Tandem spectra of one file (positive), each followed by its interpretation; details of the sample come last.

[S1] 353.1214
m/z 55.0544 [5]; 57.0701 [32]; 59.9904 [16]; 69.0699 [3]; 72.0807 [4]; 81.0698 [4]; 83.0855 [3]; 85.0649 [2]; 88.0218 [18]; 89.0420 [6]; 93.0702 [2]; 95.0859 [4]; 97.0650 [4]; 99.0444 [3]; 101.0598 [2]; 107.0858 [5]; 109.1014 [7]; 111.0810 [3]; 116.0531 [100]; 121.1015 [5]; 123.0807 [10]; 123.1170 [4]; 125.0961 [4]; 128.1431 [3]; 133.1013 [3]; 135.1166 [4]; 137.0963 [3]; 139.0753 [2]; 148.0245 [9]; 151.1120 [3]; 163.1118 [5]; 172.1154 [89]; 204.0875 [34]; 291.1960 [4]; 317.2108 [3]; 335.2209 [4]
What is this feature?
Small ions: 121.1015 C9H13+, 109.1014 C8H13+, 107.0858 C8H11+, 57.0701 C4H9+. Elutes at 402 s.

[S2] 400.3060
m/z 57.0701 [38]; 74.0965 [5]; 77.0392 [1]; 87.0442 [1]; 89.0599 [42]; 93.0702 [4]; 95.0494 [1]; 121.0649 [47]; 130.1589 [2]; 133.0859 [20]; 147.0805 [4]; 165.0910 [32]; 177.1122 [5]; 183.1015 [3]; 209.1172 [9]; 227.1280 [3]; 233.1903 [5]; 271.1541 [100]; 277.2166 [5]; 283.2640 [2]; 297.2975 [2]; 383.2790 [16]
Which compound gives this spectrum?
[M+NH4]+ of C22H38O5, probably Triton X-45(n=4), CC(C)(C)CC(C)(C)c1ccc(OCCOCCOCCOCCO)cc1. Class: Benzene and substituted derivatives. Elutes at 448 s.
Peaks: 57.0701: C4H9+ (piece *C(C)(C)C); 121.0649: C8H9O+; 147.0805: C10H11O+; 165.0910: C10H13O2+; 209.1172: C12H17O3+ (C10H25NO2 lost); 271.1541: C14H23O5+ (piece *c1ccc(OCCOCCOCCOCCO)cc1); 383.2790: C22H39O5+ (NH3 lost)
Chance of each structure for C22H38O5 [M+NH4]+: Triton X-45(n=4), CC(C)(C)CC(C)(C)c1ccc(OCCOCCOCCOCCO)cc1 80%; not listed 20%

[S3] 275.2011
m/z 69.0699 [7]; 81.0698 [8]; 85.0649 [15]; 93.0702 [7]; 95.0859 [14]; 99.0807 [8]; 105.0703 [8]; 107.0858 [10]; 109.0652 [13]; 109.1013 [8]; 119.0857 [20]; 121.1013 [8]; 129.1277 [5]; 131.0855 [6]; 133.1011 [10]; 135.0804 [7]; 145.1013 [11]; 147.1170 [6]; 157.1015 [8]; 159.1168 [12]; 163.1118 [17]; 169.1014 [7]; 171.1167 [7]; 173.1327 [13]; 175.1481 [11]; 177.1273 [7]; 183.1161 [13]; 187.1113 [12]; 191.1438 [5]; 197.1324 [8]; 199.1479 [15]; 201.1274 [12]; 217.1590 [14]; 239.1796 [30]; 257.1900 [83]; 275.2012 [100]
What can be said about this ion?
[M+H]+ of C18H26O2; best candidate, uncertain: Nandrolone, CC12CCC3C4CCC(=O)C=C4CCC3C1CCC2O. Elutes at 402 s.
Peaks: 69.0699: C5H9+; 81.0698: C6H9+ (C12H18O2 lost); 85.0649: C5H9O+ (C13H18O lost); 93.0702: C7H9+ (C11H18O2 lost); 95.0859: C7H11+ (C11H16O2 lost); 99.0807: C6H11O+ (C12H16O lost); 105.0703: C8H9+ (C10H18O2 lost); 107.0858: C8H11+ (C10H16O2 lost); 109.0652: C7H9O+ (C11H18O lost); 109.1013: C8H13+ (C10H14O2 lost); 119.0857: C9H11+ (C9H16O2 lost); 121.1013: C9H13+ (C9H14O2 lost); 129.1277: C8H17O+ (C10H10O lost); 131.0855: C10H11+ (C8H16O2 lost); 133.1011: C10H13+ (C8H14O2 lost); 135.0804: C9H11O+ (C9H16O lost); 145.1013: C11H13+ (C7H14O2 lost); 147.1170: C11H15+ (C7H12O2 lost); 157.1015: C12H13+ (C6H14O2 lost); 159.1168: C12H15+ (C6H12O2 lost); 163.1118: C11H15O+ (C7H12O lost); 171.1167: C13H15+ (C5H12O2 lost); 173.1327: C13H17+ (C5H10O2 lost); 175.1481: C13H19+ (C5H8O2 lost); 177.1273: C12H17O+ (C6H10O lost); 187.1113: C13H15O+ (C5H12O lost); 191.1438: C13H19O+ (C5H8O lost); 197.1324: C15H17+ (C3H10O2 lost); 199.1479: C15H19+ (C3H8O2 lost); 201.1274: C14H17O+ (C4H10O lost); 217.1590: C15H21O+ (C3H6O lost); 239.1796: C18H23+ (2 H2O lost); 257.1900: C18H25O+ (H2O lost); 275.2012: C18H27O2+ precursor
Chance of each structure for C18H26O2 [M+H]+: Nandrolone, CC12CCC3C4CCC(=O)C=C4CCC3C1CCC2O 61%; CC12CCC3C(CCC4CC(=O)CC43C)C1CCC2=O 12%; CC(=O)C=CC=C(C)C=CC12OC1(C)CCCC2(C)C 9%; not listed 18%

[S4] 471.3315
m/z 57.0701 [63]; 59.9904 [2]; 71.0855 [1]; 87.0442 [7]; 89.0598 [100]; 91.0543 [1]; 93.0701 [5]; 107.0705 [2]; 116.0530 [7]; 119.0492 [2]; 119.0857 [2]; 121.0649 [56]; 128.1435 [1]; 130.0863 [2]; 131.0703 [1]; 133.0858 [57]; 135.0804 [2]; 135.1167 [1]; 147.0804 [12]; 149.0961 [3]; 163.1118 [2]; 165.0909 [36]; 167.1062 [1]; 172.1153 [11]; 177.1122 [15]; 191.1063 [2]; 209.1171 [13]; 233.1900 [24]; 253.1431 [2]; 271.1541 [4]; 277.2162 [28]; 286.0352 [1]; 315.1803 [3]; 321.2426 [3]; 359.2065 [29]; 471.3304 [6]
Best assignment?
[M+H]+ of C26H46O7, probably CC(C)(C)CC(C)(C)c1ccc(OCCOCCOCCOCCOCCOCCO)cc1. Elutes at 494 s.
Peaks: 57.0701: C4H9+ (piece *C(C)(C)C); 87.0442: C4H7O2+; 93.0701: C7H9+; 121.0649: C8H9O+; 147.0804: C10H11O+; 165.0909: C10H13O2+; 209.1171: C12H17O3+; 233.1900: C16H25O+ (piece *CCOc1ccc(C(C)(C)CC(C)(C)C)cc1); 277.2162: C18H29O2+ (piece *CCOCCOc1ccc(C(C)(C)CC(C)(C)C)cc1); 359.2065: C18H31O7+ (piece *c1ccc(OCCOCCOCCOCCOCCOCCO)cc1); 471.3304: C26H47O7+ precursor
Chance of each structure for C26H46O7 [M+H]+: CC(C)(C)CC(C)(C)c1ccc(OCCOCCOCCOCCOCCOCCO)cc1 73%; not listed 27%

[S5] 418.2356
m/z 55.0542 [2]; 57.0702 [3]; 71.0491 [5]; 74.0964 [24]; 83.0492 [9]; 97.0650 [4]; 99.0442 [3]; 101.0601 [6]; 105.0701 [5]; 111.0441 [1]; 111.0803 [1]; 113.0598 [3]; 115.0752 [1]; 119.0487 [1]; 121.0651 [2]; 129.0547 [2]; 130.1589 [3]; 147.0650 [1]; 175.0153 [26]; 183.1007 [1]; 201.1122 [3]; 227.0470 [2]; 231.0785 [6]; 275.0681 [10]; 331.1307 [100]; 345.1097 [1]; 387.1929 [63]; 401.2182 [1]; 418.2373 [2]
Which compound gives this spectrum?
Precursor loses CH5N to 387.1929. Small ions: 101.0601 C5H9O2+, 74.0964 C4H12N+. Candidate ion formulas, none certain: C20H37NO6P+, score 0.42. Elutes at 396 s.

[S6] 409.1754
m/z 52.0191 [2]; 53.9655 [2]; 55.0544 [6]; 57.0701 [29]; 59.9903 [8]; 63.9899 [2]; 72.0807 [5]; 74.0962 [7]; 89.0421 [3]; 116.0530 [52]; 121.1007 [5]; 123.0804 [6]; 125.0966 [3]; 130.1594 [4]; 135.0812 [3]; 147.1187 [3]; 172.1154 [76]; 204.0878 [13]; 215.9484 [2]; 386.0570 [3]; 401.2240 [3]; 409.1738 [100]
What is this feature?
Tentative composition C21H26N2NaO5+. Another ion of the same compound would help confirm this. Elutes at 396 s.

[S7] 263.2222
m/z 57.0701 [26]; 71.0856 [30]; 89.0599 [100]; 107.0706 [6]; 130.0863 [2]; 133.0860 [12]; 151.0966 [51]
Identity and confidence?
[M+H]+ of C14H30O4, probably 2-[2-(2-octoxyethoxy)ethoxy]ethanol, CCCCCCCCOCCOCCOCCO. Class: Organooxygen compounds. Elutes at 404 s.
Peaks: 57.0701: C4H9+ (piece *CCCC); 71.0856: C5H11+ (piece *CCCCC); 107.0706: C4H11O3+ (piece *OCCOCCO); 151.0966: C6H15O4+ (piece *OCCOCCOCCO)
Chance of each structure for C14H30O4 [M+H]+: 2-[2-(2-octoxyethoxy)ethoxy]ethanol, CCCCCCCCOCCOCCOCCO 70%; 2-[2-[2-(2-ethylhexoxy)ethoxy]ethoxy]ethanol, CCCCC(CC)COCCOCCOCCO 4%; not listed 26%

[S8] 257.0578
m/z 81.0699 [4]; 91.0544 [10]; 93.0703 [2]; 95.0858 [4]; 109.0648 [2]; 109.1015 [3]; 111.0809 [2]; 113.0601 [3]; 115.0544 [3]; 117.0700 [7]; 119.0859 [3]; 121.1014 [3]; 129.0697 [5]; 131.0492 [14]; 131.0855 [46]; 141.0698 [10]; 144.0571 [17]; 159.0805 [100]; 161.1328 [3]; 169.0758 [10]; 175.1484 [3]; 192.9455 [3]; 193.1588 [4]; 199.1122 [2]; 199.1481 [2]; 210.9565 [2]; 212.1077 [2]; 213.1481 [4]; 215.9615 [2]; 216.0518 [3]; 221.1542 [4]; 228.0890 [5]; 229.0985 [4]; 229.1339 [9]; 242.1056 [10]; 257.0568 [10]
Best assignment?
Precursor loses H3PO4 to 159.0805. Small ions: 131.0855 C10H11+, 117.0700 C9H9+, 91.0544 C7H7+. Candidate ion formulas, none certain: C11H14O5P+, score 0.29; C12H14ClO4+, score 0.19. Elutes at 313 s.

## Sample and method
Study organism: Cyanobacteria
MS platform: Q Exactive
Preparation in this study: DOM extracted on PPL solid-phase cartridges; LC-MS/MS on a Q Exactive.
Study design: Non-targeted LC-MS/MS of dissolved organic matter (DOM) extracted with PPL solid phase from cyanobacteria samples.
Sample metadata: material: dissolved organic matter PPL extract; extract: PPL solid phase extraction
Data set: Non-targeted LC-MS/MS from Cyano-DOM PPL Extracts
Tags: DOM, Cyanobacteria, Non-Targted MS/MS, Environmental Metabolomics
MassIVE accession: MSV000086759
